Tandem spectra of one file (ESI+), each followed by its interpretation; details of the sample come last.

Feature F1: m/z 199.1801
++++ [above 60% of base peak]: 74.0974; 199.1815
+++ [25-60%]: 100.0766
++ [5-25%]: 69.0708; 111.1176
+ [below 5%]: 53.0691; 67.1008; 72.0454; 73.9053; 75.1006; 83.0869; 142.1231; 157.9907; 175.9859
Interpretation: By mass alone: 111.1176 C8H15+, 100.0766 C5H10NO+, 74.0974 C4H12N+, 69.0708 C5H9+. tR 3.7 min.

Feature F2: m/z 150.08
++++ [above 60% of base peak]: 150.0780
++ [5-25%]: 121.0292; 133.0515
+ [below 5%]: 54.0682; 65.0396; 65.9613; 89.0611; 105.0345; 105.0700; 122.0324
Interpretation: By mass alone: 105.0700 C8H9+. tR 3.7 min.

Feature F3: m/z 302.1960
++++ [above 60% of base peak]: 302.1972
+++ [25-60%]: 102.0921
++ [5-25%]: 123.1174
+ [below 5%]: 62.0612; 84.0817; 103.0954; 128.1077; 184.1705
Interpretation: By mass alone: 123.1174 C9H15+, 102.0921 C5H12NO+. tR 3.7 min.

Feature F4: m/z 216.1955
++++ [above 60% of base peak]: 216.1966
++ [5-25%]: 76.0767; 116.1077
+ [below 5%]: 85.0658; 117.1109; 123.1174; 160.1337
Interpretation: By mass alone: 116.1077 C6H14NO+, 85.0658 C5H9O+, 76.0767 C3H10NO+. tR 3.8 min.

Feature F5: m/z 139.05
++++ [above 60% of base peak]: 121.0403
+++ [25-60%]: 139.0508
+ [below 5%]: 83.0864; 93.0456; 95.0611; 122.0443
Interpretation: Unknown. tR 3.8 min.

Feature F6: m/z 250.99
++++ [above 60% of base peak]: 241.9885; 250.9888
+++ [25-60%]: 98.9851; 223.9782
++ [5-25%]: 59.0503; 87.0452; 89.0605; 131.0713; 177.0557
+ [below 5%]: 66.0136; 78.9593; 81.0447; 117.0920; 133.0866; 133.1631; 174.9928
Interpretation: Reads as inorganic or metal-containing ion. Confidence 0.80. tR 3.8 min.

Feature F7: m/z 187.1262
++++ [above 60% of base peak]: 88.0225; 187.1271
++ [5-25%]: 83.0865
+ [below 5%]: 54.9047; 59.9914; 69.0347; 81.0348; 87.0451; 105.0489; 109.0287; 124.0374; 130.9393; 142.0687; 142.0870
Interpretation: By mass alone: 83.0865 C6H11+. tR 3.8 min.

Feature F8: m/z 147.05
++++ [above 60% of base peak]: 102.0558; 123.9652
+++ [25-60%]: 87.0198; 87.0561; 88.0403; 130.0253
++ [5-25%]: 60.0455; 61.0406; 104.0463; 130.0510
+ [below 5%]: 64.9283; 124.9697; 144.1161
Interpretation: No confident match or formula. tR 3.8 min.

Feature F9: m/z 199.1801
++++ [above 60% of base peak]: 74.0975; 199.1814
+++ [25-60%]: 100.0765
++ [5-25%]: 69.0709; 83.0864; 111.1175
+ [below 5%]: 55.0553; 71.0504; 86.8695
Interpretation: By mass alone: 111.1175 C8H15+, 100.0765 C5H10NO+, 83.0864 C6H11+, 74.0975 C4H12N+. tR 3.9 min.

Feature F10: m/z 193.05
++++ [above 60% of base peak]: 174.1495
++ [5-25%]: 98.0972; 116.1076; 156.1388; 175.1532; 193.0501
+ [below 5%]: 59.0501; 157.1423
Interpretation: Unassigned. tR 3.9 min.

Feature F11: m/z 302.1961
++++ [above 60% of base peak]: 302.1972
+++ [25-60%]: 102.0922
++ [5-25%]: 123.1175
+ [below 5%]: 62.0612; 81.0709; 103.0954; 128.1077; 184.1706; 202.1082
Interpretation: By mass alone: 123.1175 C9H15+, 102.0922 C5H12NO+. tR 3.9 min.

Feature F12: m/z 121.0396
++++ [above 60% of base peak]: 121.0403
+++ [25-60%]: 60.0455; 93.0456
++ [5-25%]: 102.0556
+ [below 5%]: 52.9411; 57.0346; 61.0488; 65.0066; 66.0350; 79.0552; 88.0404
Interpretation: By mass alone: 93.0456 C5H5N2+. tR 3.9 min.

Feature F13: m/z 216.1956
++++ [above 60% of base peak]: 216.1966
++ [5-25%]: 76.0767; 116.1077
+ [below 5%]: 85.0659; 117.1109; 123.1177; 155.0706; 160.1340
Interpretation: By mass alone: 160.1340 C8H18NO2+, 116.1077 C6H14NO+, 76.0767 C3H10NO+. tR 4.0 min.

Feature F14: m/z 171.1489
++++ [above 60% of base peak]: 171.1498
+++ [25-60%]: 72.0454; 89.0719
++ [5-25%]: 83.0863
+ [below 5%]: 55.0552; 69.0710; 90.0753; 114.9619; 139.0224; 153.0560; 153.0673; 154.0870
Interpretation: By mass alone: 89.0719 C3H9N2O+, 83.0863 C6H11+, 72.0454 C3H6NO+. tR 4.0 min.

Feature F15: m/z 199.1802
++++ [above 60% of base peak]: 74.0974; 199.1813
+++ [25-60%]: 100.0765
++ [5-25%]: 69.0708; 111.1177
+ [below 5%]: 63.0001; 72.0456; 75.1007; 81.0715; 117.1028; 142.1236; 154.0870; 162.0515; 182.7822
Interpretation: By mass alone: 111.1177 C8H15+, 100.0765 C5H10NO+, 74.0974 C4H12N+, 69.0708 C5H9+. tR 4.0 min.

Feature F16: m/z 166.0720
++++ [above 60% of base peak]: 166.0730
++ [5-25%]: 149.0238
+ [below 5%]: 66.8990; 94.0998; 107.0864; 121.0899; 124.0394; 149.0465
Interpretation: Unassigned. tR 4.1 min.

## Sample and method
Sample origin: Geodermatophilaceae_bacterium
Mass spectrometer: Q Exactive
Preparation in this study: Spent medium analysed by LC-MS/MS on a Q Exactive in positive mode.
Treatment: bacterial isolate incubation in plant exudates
Material: spent medium
Method: Q Exactive, positive mode, LC-MS/MS
Strain: URHB0062
Title: Avena isolates exudates uptake
Keywords: Avena, isolates, exudates, uptake
Repository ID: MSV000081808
